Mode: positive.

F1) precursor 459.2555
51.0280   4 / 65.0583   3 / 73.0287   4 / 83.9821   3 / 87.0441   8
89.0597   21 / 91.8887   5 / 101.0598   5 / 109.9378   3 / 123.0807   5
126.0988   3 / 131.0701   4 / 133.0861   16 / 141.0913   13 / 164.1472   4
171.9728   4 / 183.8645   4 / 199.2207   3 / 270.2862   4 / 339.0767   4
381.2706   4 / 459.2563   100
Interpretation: Low-mass fragments fit 141.0913 C8H13O2+, 133.0861 C6H13O3+, 131.0701 C6H11O3+, 101.0598 C5H9O2+, 89.0597 C4H9O2+, 87.0441 C4H7O2+, 73.0287 C3H5O2+. Often a marker: 133.0861 (polyethylene glycol unit), 89.0597 (polyethylene glycol unit); isomers are possible. Ranked ion formulas (unconfirmed): C21H40NaO9+, score 0.12. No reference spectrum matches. Retention 3.0 min.

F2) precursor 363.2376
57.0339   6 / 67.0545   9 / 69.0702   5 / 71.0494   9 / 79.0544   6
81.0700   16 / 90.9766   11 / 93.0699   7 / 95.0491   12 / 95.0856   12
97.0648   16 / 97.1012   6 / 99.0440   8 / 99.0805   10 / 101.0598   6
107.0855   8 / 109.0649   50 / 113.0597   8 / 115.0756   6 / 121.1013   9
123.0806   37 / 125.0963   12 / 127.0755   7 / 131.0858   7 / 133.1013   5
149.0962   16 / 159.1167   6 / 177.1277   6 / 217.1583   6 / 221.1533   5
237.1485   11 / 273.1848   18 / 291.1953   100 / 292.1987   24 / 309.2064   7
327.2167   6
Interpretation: Likely formula C18H34O7 ([M+H]+, ion C18H35O7+). Confidence 0.79. Retention 3.0 min.
Annotated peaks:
- 57.0339 = C3H5O+
- 67.0545 = C5H7+
- 69.0702 = C5H9+
- 71.0494 = C4H7O+
- 79.0544 = C6H7+
- 81.0700 = C6H9+
- 93.0699 = C7H9+
- 95.0491 = C6H7O+
- 95.0856 = C7H11+
- 97.0648 = C6H9O+
- 97.1012 = C7H13+
- 99.0440 = C5H7O2+
- 99.0805 = C6H11O+
- 101.0598 = C5H9O2+
- 107.0855 = C8H11+
- 109.0649 = C7H9O+
- 113.0597 = C6H9O2+
- 115.0756 = C6H11O2+
- 121.1013 = C9H13+
- 125.0963 = C8H13O+
- 127.0755 = C7H11O2+
- 131.0858 = C10H11+
- 133.1013 = C10H13+
- 149.0962 = C10H13O+
- 159.1167 = C12H15+
- 177.1277 = C12H17O+
- 217.1583 = C15H21O+
- 273.1848 = C18H25O2+ (loss of H10O5)
- 291.1953 = C18H27O3+ (loss of H8O4)
- 309.2064 = C18H29O4+ (loss of 3 H2O)
- 327.2167 = C18H31O5+ (loss of 2 H2O)

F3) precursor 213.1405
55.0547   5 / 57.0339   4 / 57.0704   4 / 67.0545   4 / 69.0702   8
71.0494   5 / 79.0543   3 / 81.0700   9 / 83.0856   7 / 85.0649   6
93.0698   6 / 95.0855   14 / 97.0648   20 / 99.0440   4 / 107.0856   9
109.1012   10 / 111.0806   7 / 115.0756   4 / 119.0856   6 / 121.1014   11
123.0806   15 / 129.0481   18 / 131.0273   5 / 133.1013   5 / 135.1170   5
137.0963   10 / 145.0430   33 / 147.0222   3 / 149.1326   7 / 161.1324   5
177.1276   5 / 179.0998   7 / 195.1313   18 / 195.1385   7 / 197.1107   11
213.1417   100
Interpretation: Neutral losses: H2O to 195.1313. Low-mass fragments fit 149.1326 C11H17+, 135.1170 C10H15+, 133.1013 C10H13+, 121.1014 C9H13+, 119.0856 C9H11+, 109.1012 C8H13+, 107.0856 C8H11+, 95.0855 C7H11+, 93.0698 C7H9+, 83.0856 C6H11+, 81.0700 C6H9+, 79.0543 C6H7+, 69.0702 C5H9+, 67.0545 C5H7+, 57.0704 C4H9+, 55.0547 C4H7+. Formula: undetermined. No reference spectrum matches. Retention 3.1 min.

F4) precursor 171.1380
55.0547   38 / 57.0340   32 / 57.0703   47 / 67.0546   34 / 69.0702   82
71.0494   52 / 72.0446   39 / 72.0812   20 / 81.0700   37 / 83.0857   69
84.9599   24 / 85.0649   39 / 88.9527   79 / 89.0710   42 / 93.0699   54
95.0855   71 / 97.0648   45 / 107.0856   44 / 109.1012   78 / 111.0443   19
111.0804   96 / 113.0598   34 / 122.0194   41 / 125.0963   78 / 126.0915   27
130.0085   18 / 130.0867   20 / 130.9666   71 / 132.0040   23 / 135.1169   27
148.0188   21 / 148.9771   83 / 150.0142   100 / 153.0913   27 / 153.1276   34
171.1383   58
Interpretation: Likely formula C10H18O2 ([M+H]+, ion C10H19O2+). Confidence 0.92. Retention 3.2 min.
Annotated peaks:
- 55.0547 = C4H7+
- 57.0340 = C3H5O+
- 57.0703 = C4H9+
- 67.0546 = C5H7+
- 69.0702 = C5H9+
- 71.0494 = C4H7O+
- 81.0700 = C6H9+ (loss of C4H10O2)
- 83.0857 = C6H11+ (loss of C4H8O2)
- 85.0649 = C5H9O+ (loss of C5H10O)
- 93.0699 = C7H9+ (loss of C3H10O2)
- 95.0855 = C7H11+ (loss of C3H8O2)
- 97.0648 = C6H9O+ (loss of C4H10O)
- 107.0856 = C8H11+ (loss of C2H8O2)
- 109.1012 = C8H13+ (loss of C2H6O2)
- 111.0804 = C7H11O+ (loss of C3H8O)
- 113.0598 = C6H9O2+ (loss of C4H10)
- 125.0963 = C8H13O+ (loss of C2H6O)
- 135.1169 = C10H15+ (loss of 2 H2O)
- 153.1276 = C10H17O+ (loss of H2O)
- 171.1383 = C10H19O2+ precursor

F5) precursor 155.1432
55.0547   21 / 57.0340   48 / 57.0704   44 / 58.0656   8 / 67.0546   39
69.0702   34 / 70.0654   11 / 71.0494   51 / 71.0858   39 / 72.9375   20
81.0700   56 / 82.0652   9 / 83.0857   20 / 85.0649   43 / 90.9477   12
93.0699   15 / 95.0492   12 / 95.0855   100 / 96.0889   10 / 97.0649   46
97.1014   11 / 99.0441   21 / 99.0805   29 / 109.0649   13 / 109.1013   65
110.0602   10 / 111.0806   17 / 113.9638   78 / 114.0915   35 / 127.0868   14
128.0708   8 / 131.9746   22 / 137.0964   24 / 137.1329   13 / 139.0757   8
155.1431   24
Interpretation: Neutral losses: H2O to 137.1329, C2H6O to 109.1013, C4H8 to 99.0805. Low-mass fragments fit 137.1329 C10H17+, 111.0806 C7H11O+, 109.1013 C8H13+, 99.0805 C6H11O+, 97.1014 C7H13+, 97.0649 C6H9O+, 95.0855 C7H11+, 85.0649 C5H9O+, 83.0857 C6H11+, 82.0652 C5H8N+, 81.0700 C6H9+, 71.0858 C5H11+, 71.0494 C4H7O+, 69.0702 C5H9+, 67.0546 C5H7+, 57.0704 C4H9+, 57.0340 C3H5O+, 55.0547 C4H7+. Formula: undetermined. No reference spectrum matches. Retention 3.3 min.

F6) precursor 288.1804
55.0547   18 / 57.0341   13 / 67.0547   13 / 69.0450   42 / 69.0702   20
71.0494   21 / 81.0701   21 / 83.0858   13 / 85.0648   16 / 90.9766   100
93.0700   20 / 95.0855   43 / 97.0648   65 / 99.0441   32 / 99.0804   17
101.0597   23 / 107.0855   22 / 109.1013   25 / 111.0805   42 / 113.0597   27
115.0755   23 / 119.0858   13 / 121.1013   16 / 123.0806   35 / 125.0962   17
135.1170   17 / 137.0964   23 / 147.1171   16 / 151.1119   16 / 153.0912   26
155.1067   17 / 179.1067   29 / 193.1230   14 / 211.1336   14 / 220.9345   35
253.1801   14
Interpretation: Tentative composition C14H26NO5+. Confidence 0.65. Retention 3.3 min.
Annotated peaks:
- 55.0547 = C4H7+
- 57.0341 = C3H5O+
- 67.0547 = C5H7+
- 69.0702 = C5H9+
- 71.0494 = C4H7O+
- 81.0701 = C6H9+
- 83.0858 = C6H11+
- 85.0648 = C5H9O+
- 93.0700 = C7H9+
- 95.0855 = C7H11+
- 97.0648 = C6H9O+
- 99.0441 = C5H7O2+
- 99.0804 = C6H11O+
- 101.0597 = C5H9O2+
- 107.0855 = C8H11+
- 109.1013 = C8H13+
- 111.0805 = C7H11O+
- 113.0597 = C6H9O2+
- 115.0755 = C6H11O2+
- 119.0858 = C9H11+
- 121.1013 = C9H13+
- 125.0962 = C8H13O+
- 135.1170 = C10H15+
- 137.0964 = C9H13O+
- 147.1171 = C11H15+
- 151.1119 = C10H15O+
- 153.0912 = C9H13O2+
- 155.1067 = C9H15O2+
- 179.1067 = C11H15O2+
- 193.1230 = C12H17O2+ (loss of C2H9NO3)
- 211.1336 = C12H19O3+ (loss of C2H7NO2)

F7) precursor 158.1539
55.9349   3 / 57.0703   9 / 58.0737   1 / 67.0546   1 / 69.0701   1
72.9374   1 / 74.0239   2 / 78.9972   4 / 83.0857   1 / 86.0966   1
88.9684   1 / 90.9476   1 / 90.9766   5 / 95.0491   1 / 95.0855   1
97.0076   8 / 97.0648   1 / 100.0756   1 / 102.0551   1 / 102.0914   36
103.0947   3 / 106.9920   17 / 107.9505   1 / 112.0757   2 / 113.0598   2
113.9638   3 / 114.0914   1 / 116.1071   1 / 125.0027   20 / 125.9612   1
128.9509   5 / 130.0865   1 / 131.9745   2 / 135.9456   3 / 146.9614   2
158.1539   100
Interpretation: Ion formula C9H20NO+; adduct and structure open. Retention 3.3 min.

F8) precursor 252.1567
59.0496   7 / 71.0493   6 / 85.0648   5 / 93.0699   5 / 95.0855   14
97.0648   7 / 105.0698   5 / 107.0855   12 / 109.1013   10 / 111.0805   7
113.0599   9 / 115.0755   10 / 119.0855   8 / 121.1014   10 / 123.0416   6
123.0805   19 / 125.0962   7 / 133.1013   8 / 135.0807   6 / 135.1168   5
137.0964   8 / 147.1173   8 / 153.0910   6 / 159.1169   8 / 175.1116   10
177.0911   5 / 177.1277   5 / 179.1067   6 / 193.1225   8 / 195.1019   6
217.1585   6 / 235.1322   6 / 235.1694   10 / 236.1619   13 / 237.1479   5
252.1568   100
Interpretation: Tentative composition C12H23NNaO3+. This ion alone may not settle the call. Confidence 0.64. Retention 3.4 min.
Annotated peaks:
- 59.0496 = C3H7O+
- 71.0493 = C4H7O+
- 85.0648 = C5H9O+
- 93.0699 = C7H9+
- 95.0855 = C7H11+
- 97.0648 = C6H9O+
- 105.0698 = C8H9+
- 107.0855 = C8H11+
- 109.1013 = C8H13+
- 111.0805 = C7H11O+
- 113.0599 = C6H9O2+
- 115.0755 = C6H11O2+
- 119.0855 = C9H11+
- 121.1014 = C9H13+
- 123.0416 = C5H8NaO2+
- 125.0962 = C8H13O+
- 133.1013 = C10H13+
- 135.0807 = C9H11O+
- 135.1168 = C10H15+
- 137.0964 = C9H13O+
- 147.1173 = C11H15+
- 153.0910 = C9H13O2+ (loss of C3H10NNaO)
- 159.1169 = C12H15+ (loss of H8NNaO3)
- 175.1116 = C12H15O+ (loss of H8NNaO2)
- 177.1277 = C12H17O+ (loss of H6NNaO2)
- 179.1067 = C11H15O2+ (loss of CH8NNaO)
- 193.1225 = C12H17O2+ (loss of H6NNaO)
- 252.1568 = C12H23NNaO3+ precursor

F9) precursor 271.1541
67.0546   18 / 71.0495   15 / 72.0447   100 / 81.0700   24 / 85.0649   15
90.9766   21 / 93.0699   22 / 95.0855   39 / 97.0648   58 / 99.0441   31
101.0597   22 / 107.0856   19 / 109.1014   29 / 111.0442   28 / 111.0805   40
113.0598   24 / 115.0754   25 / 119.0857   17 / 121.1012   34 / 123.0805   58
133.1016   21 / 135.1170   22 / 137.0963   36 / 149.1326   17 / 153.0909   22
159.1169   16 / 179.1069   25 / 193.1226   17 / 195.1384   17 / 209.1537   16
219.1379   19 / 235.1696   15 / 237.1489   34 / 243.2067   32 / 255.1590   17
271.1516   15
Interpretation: Tentative composition C14H23O5+. Confidence 0.79. Retention 3.4 min.
Annotated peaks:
- 67.0546 = C5H7+
- 71.0495 = C4H7O+
- 81.0700 = C6H9+
- 85.0649 = C5H9O+
- 93.0699 = C7H9+
- 95.0855 = C7H11+
- 97.0648 = C6H9O+
- 99.0441 = C5H7O2+
- 101.0597 = C5H9O2+
- 107.0856 = C8H11+
- 109.1014 = C8H13+
- 111.0442 = C6H7O2+
- 111.0805 = C7H11O+
- 113.0598 = C6H9O2+
- 115.0754 = C6H11O2+
- 119.0857 = C9H11+
- 121.1012 = C9H13+
- 133.1016 = C10H13+
- 135.1170 = C10H15+
- 137.0963 = C9H13O+
- 149.1326 = C11H17+
- 153.0909 = C9H13O2+
- 159.1169 = C12H15+
- 179.1069 = C11H15O2+ (loss of C3H8O3)
- 193.1226 = C12H17O2+ (loss of C2H6O3)
- 195.1384 = C12H19O2+ (loss of C2H4O3)
- 209.1537 = C13H21O2+ (loss of CH2O3)
- 271.1516 = C14H23O5+ precursor

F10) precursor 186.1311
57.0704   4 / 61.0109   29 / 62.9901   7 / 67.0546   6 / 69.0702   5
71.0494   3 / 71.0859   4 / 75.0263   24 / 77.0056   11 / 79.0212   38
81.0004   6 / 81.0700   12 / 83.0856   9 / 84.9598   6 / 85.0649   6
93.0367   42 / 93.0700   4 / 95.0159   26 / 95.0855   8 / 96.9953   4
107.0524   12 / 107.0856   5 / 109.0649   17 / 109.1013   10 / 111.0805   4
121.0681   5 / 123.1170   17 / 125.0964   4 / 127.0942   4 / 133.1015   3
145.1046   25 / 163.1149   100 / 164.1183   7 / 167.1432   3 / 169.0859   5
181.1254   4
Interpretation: Low-mass fragments fit 123.1170 C9H15+, 109.1013 C8H13+, 95.0855 C7H11+, 83.0856 C6H11+, 81.0700 C6H9+, 67.0546 C5H7+. Formula: undetermined. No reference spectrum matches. Retention 3.4 min.

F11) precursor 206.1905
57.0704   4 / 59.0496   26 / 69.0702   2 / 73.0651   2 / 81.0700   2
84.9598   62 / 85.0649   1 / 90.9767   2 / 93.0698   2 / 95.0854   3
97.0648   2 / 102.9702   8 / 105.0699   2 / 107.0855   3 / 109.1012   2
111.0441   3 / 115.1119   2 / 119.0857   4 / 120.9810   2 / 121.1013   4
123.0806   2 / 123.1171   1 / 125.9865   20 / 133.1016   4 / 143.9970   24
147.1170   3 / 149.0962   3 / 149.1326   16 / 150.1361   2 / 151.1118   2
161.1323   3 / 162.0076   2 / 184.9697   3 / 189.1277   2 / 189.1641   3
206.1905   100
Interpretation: Low-mass fragments fit 149.1326 C11H17+, 133.1016 C10H13+, 121.1013 C9H13+, 119.0857 C9H11+, 57.0704 C4H9+. Formula: undetermined. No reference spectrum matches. Retention 3.5 min.

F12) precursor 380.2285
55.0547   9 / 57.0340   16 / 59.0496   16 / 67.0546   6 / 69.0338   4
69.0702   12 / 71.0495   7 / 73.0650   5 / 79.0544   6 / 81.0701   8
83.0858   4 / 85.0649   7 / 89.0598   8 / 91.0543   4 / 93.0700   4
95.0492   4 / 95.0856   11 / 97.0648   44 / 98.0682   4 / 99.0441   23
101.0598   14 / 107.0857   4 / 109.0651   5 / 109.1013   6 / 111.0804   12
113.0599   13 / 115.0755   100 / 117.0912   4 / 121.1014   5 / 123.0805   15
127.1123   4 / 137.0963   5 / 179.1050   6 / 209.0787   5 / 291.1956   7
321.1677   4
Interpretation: Tentative composition C17H34NO8+. This ion alone may not settle the call. Confidence 0.74. Retention 3.6 min.
Annotated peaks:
- 55.0547 = C4H7+
- 57.0340 = C3H5O+
- 59.0496 = C3H7O+
- 67.0546 = C5H7+
- 69.0702 = C5H9+
- 71.0495 = C4H7O+
- 73.0650 = C4H9O+
- 79.0544 = C6H7+
- 81.0701 = C6H9+
- 85.0649 = C5H9O+
- 89.0598 = C4H9O2+
- 95.0856 = C7H11+
- 97.0648 = C6H9O+
- 99.0441 = C5H7O2+
- 101.0598 = C5H9O2+
- 109.0651 = C7H9O+
- 109.1013 = C8H13+
- 111.0804 = C7H11O+
- 113.0599 = C6H9O2+
- 115.0755 = C6H11O2+
- 121.1014 = C9H13+
- 137.0963 = C9H13O+

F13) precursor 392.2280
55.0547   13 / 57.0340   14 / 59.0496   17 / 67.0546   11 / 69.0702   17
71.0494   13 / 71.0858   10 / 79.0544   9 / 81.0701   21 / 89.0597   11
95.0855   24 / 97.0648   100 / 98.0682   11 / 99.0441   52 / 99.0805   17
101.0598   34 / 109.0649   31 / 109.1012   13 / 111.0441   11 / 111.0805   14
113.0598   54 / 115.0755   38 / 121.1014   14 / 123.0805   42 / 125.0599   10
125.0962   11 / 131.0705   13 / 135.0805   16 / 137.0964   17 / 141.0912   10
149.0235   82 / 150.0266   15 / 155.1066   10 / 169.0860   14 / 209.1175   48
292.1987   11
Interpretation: Tentative composition C18H34NO8+. Confidence 0.63. Retention 3.6 min.
Annotated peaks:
- 55.0547 = C4H7+
- 57.0340 = C3H5O+
- 59.0496 = C3H7O+
- 67.0546 = C5H7+
- 69.0702 = C5H9+
- 71.0494 = C4H7O+
- 71.0858 = C5H11+
- 79.0544 = C6H7+
- 81.0701 = C6H9+
- 89.0597 = C4H9O2+
- 95.0855 = C7H11+
- 97.0648 = C6H9O+
- 99.0441 = C5H7O2+
- 99.0805 = C6H11O+
- 101.0598 = C5H9O2+
- 109.0649 = C7H9O+
- 109.1012 = C8H13+
- 111.0441 = C6H7O2+
- 111.0805 = C7H11O+
- 113.0598 = C6H9O2+
- 115.0755 = C6H11O2+
- 121.1014 = C9H13+
- 125.0599 = C7H9O2+
- 125.0962 = C8H13O+
- 131.0705 = C6H11O3+
- 135.0805 = C9H11O+
- 137.0964 = C9H13O+
- 141.0912 = C8H13O2+
- 149.0235 = C8H5O3+
- 155.1066 = C9H15O2+
- 169.0860 = C9H13O3+
- 209.1175 = C12H17O3+

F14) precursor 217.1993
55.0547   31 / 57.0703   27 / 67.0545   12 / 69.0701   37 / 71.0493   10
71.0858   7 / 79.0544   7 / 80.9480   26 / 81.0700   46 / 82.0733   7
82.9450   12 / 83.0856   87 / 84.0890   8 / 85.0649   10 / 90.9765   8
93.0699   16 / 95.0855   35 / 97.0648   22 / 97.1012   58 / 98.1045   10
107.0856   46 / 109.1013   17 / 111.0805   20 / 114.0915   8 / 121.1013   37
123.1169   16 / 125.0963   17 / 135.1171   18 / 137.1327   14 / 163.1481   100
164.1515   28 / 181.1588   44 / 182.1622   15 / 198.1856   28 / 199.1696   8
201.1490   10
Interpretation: Ion formula C12H26NO2+; adduct and structure open. What was isolated is the M+1 isotope of that ion. Confidence 0.98. Retention 3.6 min.

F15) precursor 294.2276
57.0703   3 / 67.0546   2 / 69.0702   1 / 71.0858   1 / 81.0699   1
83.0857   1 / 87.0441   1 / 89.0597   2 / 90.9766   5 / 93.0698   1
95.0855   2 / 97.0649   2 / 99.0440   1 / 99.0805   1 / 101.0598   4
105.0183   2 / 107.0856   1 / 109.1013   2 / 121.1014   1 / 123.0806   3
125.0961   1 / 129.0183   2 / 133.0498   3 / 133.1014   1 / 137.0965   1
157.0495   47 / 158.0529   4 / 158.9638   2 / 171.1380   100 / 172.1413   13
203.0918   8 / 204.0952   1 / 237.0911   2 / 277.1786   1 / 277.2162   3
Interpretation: Likely formula C14H28O5 ([M+NH4]+, ion C14H32NO5+). Some main peaks are unassigned, so the spectrum may be mixed. Retention 3.6 min.

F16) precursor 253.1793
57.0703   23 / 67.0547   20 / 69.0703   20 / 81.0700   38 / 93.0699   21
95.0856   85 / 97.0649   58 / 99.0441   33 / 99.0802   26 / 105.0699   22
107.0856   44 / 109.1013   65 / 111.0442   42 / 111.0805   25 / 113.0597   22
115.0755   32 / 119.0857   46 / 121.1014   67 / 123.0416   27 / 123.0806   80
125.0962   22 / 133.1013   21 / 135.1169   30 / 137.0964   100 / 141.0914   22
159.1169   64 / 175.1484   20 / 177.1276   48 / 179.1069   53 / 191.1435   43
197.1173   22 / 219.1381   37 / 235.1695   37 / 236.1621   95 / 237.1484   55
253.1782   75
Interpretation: Neutral losses: H2O to 235.1695, C4H8 to 197.1173. Low-mass fragments fit 141.0914 C8H13O2+, 137.0964 C9H13O+, 135.1169 C10H15+, 133.1013 C10H13+, 125.0962 C8H13O+, 121.1014 C9H13+, 119.0857 C9H11+, 115.0755 C6H11O2+, 113.0597 C6H9O2+, 111.0805 C7H11O+, 111.0442 C6H7O2+, 109.1013 C8H13+, 107.0856 C8H11+, 105.0699 C8H9+, 99.0802 C6H11O+, 99.0441 C5H7O2+, 97.0649 C6H9O+, 95.0856 C7H11+, 93.0699 C7H9+, 81.0700 C6H9+, 69.0703 C5H9+, 67.0547 C5H7+, 57.0703 C4H9+. Formula: undetermined. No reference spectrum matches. Retention 3.6 min.

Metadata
Sample: blank or medium control
